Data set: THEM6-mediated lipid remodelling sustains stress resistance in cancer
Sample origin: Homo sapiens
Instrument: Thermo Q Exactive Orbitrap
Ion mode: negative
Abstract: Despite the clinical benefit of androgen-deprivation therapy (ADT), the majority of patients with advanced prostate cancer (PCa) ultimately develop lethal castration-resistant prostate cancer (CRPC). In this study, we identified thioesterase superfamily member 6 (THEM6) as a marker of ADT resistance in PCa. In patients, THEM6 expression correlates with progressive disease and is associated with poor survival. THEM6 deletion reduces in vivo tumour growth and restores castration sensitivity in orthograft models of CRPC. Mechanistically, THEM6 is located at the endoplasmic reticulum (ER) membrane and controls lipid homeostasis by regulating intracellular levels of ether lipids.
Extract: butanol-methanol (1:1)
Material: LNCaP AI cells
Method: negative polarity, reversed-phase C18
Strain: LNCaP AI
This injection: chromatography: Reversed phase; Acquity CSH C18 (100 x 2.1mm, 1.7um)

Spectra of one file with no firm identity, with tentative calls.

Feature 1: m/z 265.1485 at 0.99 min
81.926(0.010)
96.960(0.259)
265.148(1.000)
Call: Likely formula C12H26O4S ([M-H]-, ion C12H25O4S-). Likely class: Organic sulfuric acids and derivatives. This scan alone may not settle the call.
Ranked candidates for C12H26O4S [M-H]-: Dodecyl sulfate, CCCCCCCCCCCCOS(=O)(=O)O, p=26% | dodecan-5-yl hydrogen sulfate, CCCCCCCC(CCCC)OS(=O)(=O)O, p=3% | dodecan-4-yl hydrogen sulfate, CCCCCCCCC(CCC)OS(=O)(=O)O, p=3% | dodecan-6-yl hydrogen sulfate, CCCCCCC(CCCCC)OS(=O)(=O)O, p=3% | something else, p=65%

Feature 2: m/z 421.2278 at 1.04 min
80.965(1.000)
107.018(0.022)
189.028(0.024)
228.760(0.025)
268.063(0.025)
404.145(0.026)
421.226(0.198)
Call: Ranked ion formulas (unconfirmed): C20H37O7S- (68% of fragment height). If right, neutral C20H38O7S, [M-H]-. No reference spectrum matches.

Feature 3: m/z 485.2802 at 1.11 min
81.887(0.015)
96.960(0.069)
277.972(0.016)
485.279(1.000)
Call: Ion formula probably C22H45O9S-.
Ranked candidates for C22H46O9S [M-H]-: C12-alkyl-5-ethoxy-sulfate, CCCCCCCCCCCCOCCOCCOCCOCCOCCOS(=O)(=O)O, p=33% | something else, p=67%

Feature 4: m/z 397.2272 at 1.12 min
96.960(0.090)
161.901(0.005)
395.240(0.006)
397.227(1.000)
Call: Likely formula C18H38O7S ([M-H]-, ion C18H37O7S-).
Ranked candidates for C18H38O7S [M-H]-: 2-[2-(2-dodecoxyethoxy)ethoxy]ethyl hydrogen sulfate, CCCCCCCCCCCCOCCOCCOCCOS(=O)(=O)O, p=30% | 9,10,18-trihydroxyoctadecan-8-yl hydrogen sulfate, CCCCCCCC(OS(=O)(=O)O)C(O)C(O)CCCCCCCCO, p=4% | something else, p=66%

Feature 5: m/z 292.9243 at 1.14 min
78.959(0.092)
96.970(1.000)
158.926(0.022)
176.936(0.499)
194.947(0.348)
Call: Likely inorganic or metal-containing ion.

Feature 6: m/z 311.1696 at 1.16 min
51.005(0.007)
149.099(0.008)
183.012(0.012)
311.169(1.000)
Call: Likely formula C17H28O3S ([M-H]-, ion C17H27O3S-).

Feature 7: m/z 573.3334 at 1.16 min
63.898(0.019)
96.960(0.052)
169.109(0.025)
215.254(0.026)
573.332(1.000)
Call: [M-H]- of C26H54O11S; probably CCCCCCCCCCCCOCCOCCOCCOCCOCCOCCOCCOS(=O)(=O)O or a near isomer.

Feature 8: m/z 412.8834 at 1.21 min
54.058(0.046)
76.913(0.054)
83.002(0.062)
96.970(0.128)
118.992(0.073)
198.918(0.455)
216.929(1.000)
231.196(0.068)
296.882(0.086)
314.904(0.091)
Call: Likely inorganic or metal-containing ion.
